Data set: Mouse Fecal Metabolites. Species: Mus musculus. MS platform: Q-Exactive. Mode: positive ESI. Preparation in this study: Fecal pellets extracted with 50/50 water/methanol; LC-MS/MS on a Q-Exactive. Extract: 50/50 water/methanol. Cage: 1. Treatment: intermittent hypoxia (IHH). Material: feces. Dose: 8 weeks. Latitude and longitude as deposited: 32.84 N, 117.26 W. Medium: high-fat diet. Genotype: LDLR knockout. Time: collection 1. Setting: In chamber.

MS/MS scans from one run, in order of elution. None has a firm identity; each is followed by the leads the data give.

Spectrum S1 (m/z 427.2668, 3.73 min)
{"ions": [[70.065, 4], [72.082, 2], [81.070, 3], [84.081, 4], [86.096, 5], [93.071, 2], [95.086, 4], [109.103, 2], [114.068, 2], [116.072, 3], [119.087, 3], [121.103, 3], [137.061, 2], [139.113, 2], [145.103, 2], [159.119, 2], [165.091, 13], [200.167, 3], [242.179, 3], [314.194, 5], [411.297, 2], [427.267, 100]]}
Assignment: Small ions: 116.072 C5H10NO2+, 109.103 C8H13+, 95.086 C7H11+, 93.071 C7H9+, 86.096 C5H12N+, 84.081 C5H10N+, 81.070 C6H9+, 72.082 C4H10N+, 70.065 C4H8N+.

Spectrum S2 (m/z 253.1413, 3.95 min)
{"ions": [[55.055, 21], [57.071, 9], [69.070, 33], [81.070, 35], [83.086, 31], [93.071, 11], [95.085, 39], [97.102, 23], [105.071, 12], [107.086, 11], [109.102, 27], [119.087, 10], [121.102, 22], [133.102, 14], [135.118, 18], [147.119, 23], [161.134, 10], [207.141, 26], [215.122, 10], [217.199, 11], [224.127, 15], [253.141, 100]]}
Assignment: Small ions: 109.102 C8H13+, 97.102 C7H13+, 83.086 C6H11+, 81.070 C6H9+, 69.070 C5H9+, 57.071 C4H9+, 55.055 C4H7+.

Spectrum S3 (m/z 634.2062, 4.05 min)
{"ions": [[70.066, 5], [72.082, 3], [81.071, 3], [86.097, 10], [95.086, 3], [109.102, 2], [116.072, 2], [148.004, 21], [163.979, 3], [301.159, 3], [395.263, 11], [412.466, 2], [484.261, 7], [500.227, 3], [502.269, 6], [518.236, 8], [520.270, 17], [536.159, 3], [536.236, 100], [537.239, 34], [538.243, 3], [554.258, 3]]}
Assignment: Ion formula probably C26H45KNO10S2+. This ion alone may not settle the call. Confidence 0.74.
Peaks: m/z 536.236 C24H42NO8S2+ (loss of C2H3KO2); m/z 520.270 C26H43KNO7+; m/z 484.261 C21H42NO9S+; m/z 86.097 C5H12N+; m/z 70.066 C4H8N+

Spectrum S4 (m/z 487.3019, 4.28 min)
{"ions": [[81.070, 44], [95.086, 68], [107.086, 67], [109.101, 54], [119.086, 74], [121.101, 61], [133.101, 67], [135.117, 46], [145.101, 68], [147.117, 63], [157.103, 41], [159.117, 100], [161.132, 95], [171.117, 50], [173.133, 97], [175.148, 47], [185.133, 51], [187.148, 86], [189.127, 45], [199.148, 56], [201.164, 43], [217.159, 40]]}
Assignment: Ion formula probably C29H43O6+. A better scan would help confirm this. Confidence 0.88.
Peaks: m/z 217.159 C15H21O+; m/z 201.164 C15H21+; m/z 199.148 C15H19+; m/z 189.127 C13H17O+; m/z 187.148 C14H19+; m/z 185.133 C14H17+; m/z 175.148 C13H19+; m/z 173.133 C13H17+; m/z 171.117 C13H15+; m/z 161.132 C12H17+; m/z 159.117 C12H15+; m/z 147.117 C11H15+; m/z 145.101 C11H13+; m/z 135.117 C10H15+; m/z 133.101 C10H13+; m/z 119.086 C9H11+; m/z 109.101 C8H13+; m/z 107.086 C8H11+; m/z 95.086 C7H11+; m/z 81.070 C6H9+

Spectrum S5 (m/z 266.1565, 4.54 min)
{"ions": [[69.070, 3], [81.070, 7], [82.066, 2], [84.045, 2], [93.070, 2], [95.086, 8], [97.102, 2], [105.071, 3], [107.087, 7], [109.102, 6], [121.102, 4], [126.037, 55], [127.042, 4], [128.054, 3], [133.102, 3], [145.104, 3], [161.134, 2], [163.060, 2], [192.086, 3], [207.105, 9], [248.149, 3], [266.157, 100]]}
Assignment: Ranked ion formulas (unconfirmed): C15H24NOS+ (86% of fragment height). The first would be C15H23NOS as [M+H]+. Under C15H24NOS+: peaks explained: 248.149 C15H22NS+, 145.104 C8H17S+, 133.102 C10H13+, 128.054 C6H10NS+, 126.037 C6H8NS+, 109.102 C8H13+, 107.087 C8H11+, 105.071 C8H9+, 97.102 C7H13+, 95.086 C7H11+, 93.070 C7H9+, 82.066 C5H8N+, 81.070 C6H9+, 69.070 C5H9+.

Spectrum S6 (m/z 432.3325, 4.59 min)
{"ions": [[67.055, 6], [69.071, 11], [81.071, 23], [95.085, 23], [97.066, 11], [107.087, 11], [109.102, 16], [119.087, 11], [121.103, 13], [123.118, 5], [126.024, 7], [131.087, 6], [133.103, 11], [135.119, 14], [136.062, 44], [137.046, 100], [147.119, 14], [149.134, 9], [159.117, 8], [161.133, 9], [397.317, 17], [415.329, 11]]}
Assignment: Small ions: 161.133 C12H17+, 159.117 C12H15+, 149.134 C11H17+, 123.118 C9H15+, 109.102 C8H13+, 107.087 C8H11+, 81.071 C6H9+, 69.071 C5H9+, 67.055 C5H7+.

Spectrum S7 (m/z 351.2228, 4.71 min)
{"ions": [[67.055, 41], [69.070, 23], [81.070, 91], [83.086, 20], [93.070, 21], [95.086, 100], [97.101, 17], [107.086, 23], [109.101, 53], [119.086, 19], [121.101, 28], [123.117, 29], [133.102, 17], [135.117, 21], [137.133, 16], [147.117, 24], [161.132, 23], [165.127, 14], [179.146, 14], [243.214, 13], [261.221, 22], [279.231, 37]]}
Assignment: Small ions: 137.133 C10H17+, 135.117 C10H15+, 133.102 C10H13+, 123.117 C9H15+, 109.101 C8H13+, 97.101 C7H13+, 93.070 C7H9+, 83.086 C6H11+, 81.070 C6H9+, 69.070 C5H9+, 67.055 C5H7+.

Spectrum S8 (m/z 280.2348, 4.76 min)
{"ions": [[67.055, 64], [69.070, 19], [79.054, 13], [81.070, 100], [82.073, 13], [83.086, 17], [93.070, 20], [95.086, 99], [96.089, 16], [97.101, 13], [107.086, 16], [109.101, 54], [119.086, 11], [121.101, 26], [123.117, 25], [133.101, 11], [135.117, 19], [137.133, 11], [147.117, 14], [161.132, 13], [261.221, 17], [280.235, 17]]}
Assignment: Ion formula probably C18H31O2+. The selected precursor is its M+1 isotope peak. Confidence 0.87.

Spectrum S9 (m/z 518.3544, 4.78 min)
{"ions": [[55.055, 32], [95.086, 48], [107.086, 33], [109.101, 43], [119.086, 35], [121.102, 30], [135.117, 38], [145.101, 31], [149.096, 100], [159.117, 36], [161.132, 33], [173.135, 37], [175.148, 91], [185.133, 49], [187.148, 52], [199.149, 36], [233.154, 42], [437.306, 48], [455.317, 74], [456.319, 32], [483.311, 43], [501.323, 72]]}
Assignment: Ion formula probably C31H49O6+. The selected precursor is its M+1 isotope peak. Confidence 0.62.

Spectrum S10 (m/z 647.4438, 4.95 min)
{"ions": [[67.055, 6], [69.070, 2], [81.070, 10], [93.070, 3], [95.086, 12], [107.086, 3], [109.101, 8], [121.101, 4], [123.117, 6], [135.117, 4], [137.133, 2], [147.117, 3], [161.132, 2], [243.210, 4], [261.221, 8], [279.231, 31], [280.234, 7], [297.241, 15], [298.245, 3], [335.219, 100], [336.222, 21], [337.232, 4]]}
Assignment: Small ions: 109.101 C8H13+, 95.086 C7H11+, 81.070 C6H9+, 67.055 C5H7+.

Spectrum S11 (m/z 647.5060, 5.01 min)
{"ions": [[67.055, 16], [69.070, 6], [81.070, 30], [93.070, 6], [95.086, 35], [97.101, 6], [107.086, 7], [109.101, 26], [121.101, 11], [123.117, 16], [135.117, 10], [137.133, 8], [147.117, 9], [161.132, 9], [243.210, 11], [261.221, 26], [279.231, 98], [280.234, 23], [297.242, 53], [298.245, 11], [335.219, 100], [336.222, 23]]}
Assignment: Small ions: 147.117 C11H15+, 137.133 C10H17+, 135.117 C10H15+, 123.117 C9H15+, 109.101 C8H13+, 107.086 C8H11+, 97.101 C7H13+, 93.070 C7H9+, 81.070 C6H9+, 69.070 C5H9+, 67.055 C5H7+.

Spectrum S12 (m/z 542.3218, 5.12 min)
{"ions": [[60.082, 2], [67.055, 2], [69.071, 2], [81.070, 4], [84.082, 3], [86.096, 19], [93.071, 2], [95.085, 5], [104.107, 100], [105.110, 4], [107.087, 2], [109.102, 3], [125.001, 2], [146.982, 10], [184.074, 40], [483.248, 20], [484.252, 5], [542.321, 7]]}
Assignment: C26H50NNaO7P+; most likely C26H50NO7P as [M+Na]+. No structure assigned. Confidence 0.93.
Peaks: m/z 542.321 C26H50NNaO7P+ precursor; m/z 483.248 C23H41NaO7P+ (loss of C3H9N); m/z 146.982 C2H5NaO4P+; m/z 104.107 C5H14NO+; m/z 95.085 C7H11+; m/z 86.096 C5H12N+; m/z 81.070 C6H9+

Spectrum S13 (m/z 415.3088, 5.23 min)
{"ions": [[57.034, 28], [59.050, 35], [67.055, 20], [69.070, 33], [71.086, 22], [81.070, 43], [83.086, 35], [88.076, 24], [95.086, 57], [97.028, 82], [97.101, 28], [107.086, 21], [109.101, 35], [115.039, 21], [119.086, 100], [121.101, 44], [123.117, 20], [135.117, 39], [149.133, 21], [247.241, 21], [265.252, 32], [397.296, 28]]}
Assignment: Ranked ion formulas (unconfirmed): C24H39N4O2+ (100% of fragment height). Precursor loses H2O to 397.296. Small ions: 149.133 C11H17+, 135.117 C10H15+, 123.117 C9H15+, 119.086 C9H11+, 115.039 C5H7O3+, 109.101 C8H13+, 107.086 C8H11+, 97.101 C7H13+, 88.076 C4H10NO+, 83.086 C6H11+, 81.070 C6H9+, 71.086 C5H11+, 69.070 C5H9+, 67.055 C5H7+, 59.050 C3H7O+, 57.034 C3H5O+.

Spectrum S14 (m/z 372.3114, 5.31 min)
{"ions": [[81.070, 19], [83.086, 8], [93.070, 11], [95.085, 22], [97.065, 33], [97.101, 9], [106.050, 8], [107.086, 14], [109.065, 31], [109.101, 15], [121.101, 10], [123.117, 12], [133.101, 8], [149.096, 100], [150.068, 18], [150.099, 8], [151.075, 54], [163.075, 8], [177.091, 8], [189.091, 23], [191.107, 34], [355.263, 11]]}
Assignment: Ion formula probably C21H42NO4+. Confidence 0.59.
Peaks: m/z 191.107 C12H15O2+; m/z 177.091 C11H13O2+; m/z 163.075 C10H11O2+; m/z 151.075 C9H11O2+; m/z 149.096 C10H13O+; m/z 133.101 C10H13+; m/z 123.117 C9H15+; m/z 109.101 C8H13+; m/z 109.065 C7H9O+; m/z 107.086 C8H11+; m/z 106.050 C3H8NO3+; m/z 97.101 C7H13+; m/z 97.065 C6H9O+; m/z 95.085 C7H11+; m/z 93.070 C7H9+; m/z 83.086 C6H11+; m/z 81.070 C6H9+

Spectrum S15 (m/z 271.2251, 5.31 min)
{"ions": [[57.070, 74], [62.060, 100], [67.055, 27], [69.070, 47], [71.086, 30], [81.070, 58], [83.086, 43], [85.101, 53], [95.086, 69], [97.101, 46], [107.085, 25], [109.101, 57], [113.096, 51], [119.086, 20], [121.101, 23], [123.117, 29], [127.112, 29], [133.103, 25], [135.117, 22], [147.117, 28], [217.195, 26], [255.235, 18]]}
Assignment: The ion is C16H31O3+. Confidence 1.00.
Peaks: m/z 217.195 C16H25+ (loss of 3 H2O); m/z 147.117 C11H15+; m/z 135.117 C10H15+; m/z 133.103 C10H13+; m/z 127.112 C8H15O+; m/z 123.117 C9H15+; m/z 119.086 C9H11+; m/z 113.096 C7H13O+; m/z 109.101 C8H13+; m/z 107.085 C8H11+; m/z 97.101 C7H13+; m/z 95.086 C7H11+; m/z 85.101 C6H13+; m/z 83.086 C6H11+; m/z 81.070 C6H9+; m/z 71.086 C5H11+; m/z 69.070 C5H9+; m/z 67.055 C5H7+; m/z 57.070 C4H9+

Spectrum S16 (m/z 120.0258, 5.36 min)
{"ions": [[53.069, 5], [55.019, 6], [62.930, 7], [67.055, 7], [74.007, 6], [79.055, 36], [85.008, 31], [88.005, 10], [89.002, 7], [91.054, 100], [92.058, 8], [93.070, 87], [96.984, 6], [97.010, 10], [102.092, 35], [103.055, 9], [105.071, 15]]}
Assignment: No confident match or formula.

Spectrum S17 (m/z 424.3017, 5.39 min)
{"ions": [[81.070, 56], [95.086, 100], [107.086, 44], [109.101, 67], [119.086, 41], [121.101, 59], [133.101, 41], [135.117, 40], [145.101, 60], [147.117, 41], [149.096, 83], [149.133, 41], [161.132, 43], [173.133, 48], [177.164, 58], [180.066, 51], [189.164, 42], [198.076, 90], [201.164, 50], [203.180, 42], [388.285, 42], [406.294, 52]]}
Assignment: Small ions: 149.133 C11H17+, 147.117 C11H15+, 145.101 C11H13+, 135.117 C10H15+, 133.101 C10H13+, 119.086 C9H11+, 109.101 C8H13+, 107.086 C8H11+, 81.070 C6H9+.

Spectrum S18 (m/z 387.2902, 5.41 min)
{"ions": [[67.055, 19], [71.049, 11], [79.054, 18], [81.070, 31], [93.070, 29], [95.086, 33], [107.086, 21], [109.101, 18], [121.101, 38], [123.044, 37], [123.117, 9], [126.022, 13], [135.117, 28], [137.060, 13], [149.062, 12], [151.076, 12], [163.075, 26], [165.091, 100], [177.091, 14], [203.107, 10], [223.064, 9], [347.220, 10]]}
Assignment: Ion formula probably C25H39O3+. Confidence 0.70.
Peaks: m/z 203.107 C13H15O2+; m/z 177.091 C11H13O2+; m/z 165.091 C10H13O2+; m/z 163.075 C10H11O2+; m/z 151.076 C9H11O2+; m/z 137.060 C8H9O2+; m/z 135.117 C10H15+; m/z 123.117 C9H15+; m/z 123.044 C7H7O2+; m/z 109.101 C8H13+; m/z 107.086 C8H11+; m/z 95.086 C7H11+; m/z 93.070 C7H9+; m/z 81.070 C6H9+; m/z 79.054 C6H7+; m/z 71.049 C4H7O+; m/z 67.055 C5H7+

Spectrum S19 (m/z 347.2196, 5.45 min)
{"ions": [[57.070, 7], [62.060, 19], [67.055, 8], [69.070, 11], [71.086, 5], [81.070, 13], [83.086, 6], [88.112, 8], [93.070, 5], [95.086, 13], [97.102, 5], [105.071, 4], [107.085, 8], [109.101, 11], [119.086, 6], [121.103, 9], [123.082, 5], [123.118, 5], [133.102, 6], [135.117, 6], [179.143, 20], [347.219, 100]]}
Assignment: Ion formula probably C19H32NaO4+. This ion alone may not settle the call. Confidence 0.68.
Peaks: m/z 347.219 C19H32NaO4+ precursor; m/z 179.143 C12H19O+; m/z 135.117 C10H15+; m/z 133.102 C10H13+; m/z 123.118 C9H15+; m/z 123.082 C8H11O+; m/z 119.086 C9H11+; m/z 109.101 C8H13+; m/z 107.085 C8H11+; m/z 105.071 C8H9+; m/z 97.102 C7H13+; m/z 95.086 C7H11+; m/z 93.070 C7H9+; m/z 83.086 C6H11+; m/z 81.070 C6H9+; m/z 71.086 C5H11+; m/z 69.070 C5H9+; m/z 67.055 C5H7+; m/z 57.070 C4H9+

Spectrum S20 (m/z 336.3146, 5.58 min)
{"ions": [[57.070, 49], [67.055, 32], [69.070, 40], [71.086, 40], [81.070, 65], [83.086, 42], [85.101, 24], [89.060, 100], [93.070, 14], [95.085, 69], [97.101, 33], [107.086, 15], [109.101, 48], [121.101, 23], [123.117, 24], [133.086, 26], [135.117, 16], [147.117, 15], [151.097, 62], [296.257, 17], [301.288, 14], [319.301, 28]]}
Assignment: Likely Triethylene Glycol Monododecyl Ether, CCCCCCCCCCCCOCCOCCOCCO or a close isomer (C18H38O4, [M+NH4]+). Confidence 0.75.
Chance of each structure for C18H38O4 [M+NH4]+: Triethylene Glycol Monododecyl Ether, CCCCCCCCCCCCOCCOCCOCCO (75%); 2-[2-[2-(3-methylundecoxy)ethoxy]ethoxy]ethanol, CCCCCCCCC(C)CCOCCOCCOCCO (3%); something else (22%)
Peaks: m/z 151.097 C6H15O4+; m/z 147.117 C11H15+; m/z 135.117 C10H15+; m/z 123.117 C9H15+; m/z 109.101 C8H13+; m/z 107.086 C8H11+; m/z 97.101 C7H13+; m/z 95.085 C7H11+; m/z 93.070 C7H9+; m/z 85.101 C6H13+; m/z 83.086 C6H11+; m/z 81.070 C6H9+; m/z 71.086 C5H11+; m/z 69.070 C5H9+; m/z 67.055 C5H7+; m/z 57.070 C4H9+

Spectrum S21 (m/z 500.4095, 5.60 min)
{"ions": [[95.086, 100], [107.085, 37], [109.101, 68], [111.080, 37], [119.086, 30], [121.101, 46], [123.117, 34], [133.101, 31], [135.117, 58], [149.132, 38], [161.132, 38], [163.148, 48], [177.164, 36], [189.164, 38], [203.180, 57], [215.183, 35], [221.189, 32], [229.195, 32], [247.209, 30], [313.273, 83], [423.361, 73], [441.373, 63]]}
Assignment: Ion formula probably C32H54NO3+. Confidence 0.76.
Peaks: m/z 441.373 C30H49O2+ (loss of C2H5NO); m/z 423.361 C30H47O+ (loss of C2H7NO2); m/z 313.273 C19H37O3+; m/z 229.195 C17H25+; m/z 221.189 C15H25O+; m/z 203.180 C15H23+; m/z 189.164 C14H21+; m/z 177.164 C13H21+; m/z 163.148 C12H19+; m/z 161.132 C12H17+; m/z 149.132 C11H17+; m/z 135.117 C10H15+; m/z 133.101 C10H13+; m/z 123.117 C9H15+; m/z 119.086 C9H11+; m/z 111.080 C7H11O+; m/z 109.101 C8H13+; m/z 107.085 C8H11+; m/z 95.086 C7H11+

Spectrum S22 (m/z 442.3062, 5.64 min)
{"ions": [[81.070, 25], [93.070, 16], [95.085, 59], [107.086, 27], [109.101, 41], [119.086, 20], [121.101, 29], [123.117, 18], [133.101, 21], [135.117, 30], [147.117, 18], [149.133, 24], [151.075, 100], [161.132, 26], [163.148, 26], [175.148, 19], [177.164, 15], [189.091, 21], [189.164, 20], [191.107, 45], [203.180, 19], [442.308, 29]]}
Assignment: Ranked ion formulas (unconfirmed): C26H40N3O3+ (100% of fragment height). Small ions: 149.133 C11H17+, 147.117 C11H15+, 135.117 C10H15+, 133.101 C10H13+, 119.086 C9H11+, 109.101 C8H13+, 81.070 C6H9+.

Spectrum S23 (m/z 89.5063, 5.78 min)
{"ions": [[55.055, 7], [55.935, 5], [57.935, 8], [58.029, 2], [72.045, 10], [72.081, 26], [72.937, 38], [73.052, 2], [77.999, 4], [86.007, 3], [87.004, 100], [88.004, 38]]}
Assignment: Unassigned.

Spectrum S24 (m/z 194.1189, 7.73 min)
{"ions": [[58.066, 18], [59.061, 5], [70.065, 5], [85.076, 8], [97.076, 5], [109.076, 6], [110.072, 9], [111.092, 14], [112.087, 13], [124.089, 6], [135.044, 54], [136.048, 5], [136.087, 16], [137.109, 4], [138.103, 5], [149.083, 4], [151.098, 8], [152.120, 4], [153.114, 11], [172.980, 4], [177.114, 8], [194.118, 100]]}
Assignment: Ion formula probably C11H16NO2+. A better scan would help confirm this. Confidence 0.88.
Peaks: m/z 194.118 C11H16NO2+ precursor; m/z 135.044 C8H7O2+ (loss of C3H9N); m/z 70.065 C4H8N+; m/z 58.066 C3H8N+
